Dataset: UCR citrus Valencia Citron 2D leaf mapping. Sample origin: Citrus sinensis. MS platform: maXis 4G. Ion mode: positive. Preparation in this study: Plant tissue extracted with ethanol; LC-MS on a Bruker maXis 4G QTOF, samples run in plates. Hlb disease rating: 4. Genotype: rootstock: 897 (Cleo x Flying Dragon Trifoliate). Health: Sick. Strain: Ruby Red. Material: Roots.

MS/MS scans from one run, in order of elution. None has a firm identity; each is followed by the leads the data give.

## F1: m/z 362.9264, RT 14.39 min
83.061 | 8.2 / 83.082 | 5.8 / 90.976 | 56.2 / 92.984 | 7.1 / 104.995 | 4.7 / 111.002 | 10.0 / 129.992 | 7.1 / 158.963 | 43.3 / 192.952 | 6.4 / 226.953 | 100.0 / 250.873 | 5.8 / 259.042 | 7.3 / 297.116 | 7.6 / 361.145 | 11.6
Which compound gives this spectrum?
Reads as inorganic or metal-containing ion.

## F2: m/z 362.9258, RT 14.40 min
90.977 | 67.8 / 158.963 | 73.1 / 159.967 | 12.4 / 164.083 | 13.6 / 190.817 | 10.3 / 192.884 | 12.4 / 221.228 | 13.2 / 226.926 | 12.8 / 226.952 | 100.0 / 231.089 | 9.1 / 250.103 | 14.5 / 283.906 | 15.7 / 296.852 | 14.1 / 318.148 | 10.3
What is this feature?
Reads as inorganic or metal-containing ion.

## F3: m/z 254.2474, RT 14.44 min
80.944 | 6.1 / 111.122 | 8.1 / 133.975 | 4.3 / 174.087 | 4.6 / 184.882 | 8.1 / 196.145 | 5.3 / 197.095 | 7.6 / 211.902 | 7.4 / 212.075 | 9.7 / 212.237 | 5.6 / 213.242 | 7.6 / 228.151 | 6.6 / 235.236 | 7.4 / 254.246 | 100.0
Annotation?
Ion formula probably C16H32NO+. This scan alone may not settle the call.

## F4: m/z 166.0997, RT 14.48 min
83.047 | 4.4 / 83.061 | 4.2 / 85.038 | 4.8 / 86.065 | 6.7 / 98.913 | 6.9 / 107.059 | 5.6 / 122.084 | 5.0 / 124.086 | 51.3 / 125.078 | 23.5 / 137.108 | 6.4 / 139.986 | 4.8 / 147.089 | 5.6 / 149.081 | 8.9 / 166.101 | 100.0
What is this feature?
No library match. No confident formula.

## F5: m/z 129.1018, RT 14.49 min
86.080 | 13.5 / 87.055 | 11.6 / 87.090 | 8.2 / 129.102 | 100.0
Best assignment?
Ion formula C6H13N2O+; adduct and structure open. This scan alone may not settle the call.

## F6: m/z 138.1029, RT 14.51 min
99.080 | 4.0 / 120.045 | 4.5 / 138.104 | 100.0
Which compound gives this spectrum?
Ion formula C7H12N3+; adduct and structure open. This scan alone may not settle the call.

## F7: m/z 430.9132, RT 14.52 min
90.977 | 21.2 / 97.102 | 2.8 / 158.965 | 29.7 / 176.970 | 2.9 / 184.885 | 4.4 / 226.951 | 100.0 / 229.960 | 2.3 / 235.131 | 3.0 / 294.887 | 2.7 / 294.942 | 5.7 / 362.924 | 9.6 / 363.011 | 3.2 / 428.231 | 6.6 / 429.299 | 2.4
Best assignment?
Reads as inorganic or metal-containing ion.

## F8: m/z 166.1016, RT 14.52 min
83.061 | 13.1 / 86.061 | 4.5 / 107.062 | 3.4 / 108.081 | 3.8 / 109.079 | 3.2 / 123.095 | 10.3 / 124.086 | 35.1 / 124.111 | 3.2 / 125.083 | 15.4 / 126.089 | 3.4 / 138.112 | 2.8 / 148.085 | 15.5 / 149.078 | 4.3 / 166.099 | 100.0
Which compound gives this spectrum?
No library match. No confident formula. Precursor loses HNCO to 123.095.

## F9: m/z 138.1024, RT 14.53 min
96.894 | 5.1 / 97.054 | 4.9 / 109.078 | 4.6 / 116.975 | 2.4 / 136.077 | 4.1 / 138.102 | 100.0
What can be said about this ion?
Ion formula probably C7H12N3+.

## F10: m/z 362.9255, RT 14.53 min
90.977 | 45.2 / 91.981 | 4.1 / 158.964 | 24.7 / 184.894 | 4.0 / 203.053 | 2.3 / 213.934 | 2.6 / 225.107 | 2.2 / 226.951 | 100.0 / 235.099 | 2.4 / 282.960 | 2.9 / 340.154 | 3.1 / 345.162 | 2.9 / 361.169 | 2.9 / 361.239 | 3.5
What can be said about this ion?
Reads as inorganic or metal-containing ion.

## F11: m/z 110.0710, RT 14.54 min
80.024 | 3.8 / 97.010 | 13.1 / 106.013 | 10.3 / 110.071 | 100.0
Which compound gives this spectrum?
Ion formula probably C5H8N3+.

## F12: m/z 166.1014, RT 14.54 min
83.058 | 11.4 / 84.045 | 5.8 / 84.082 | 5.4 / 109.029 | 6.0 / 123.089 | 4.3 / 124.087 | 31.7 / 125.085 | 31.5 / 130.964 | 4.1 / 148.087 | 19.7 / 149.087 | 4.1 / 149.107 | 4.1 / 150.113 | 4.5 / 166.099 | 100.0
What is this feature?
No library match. No confident formula. Fragments with one fitting formula: 109.029 C6H5O2+.

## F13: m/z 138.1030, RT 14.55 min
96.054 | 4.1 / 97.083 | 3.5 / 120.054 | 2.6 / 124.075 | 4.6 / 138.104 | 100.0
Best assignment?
Ion formula C7H12N3+; adduct and structure open. This scan alone may not settle the call.

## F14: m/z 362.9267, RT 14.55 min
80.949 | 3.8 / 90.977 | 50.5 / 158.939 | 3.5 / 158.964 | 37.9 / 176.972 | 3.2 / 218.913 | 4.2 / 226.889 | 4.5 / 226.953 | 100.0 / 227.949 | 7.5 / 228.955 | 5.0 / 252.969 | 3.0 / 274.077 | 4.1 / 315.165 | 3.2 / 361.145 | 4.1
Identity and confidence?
Reads as inorganic or metal-containing ion.

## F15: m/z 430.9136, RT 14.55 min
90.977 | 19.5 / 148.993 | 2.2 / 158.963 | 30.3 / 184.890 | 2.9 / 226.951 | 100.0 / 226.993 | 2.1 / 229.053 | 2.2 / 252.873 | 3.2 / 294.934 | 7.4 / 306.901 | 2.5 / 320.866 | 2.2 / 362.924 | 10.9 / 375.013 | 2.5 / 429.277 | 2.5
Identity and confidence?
Reads as inorganic or metal-containing ion.
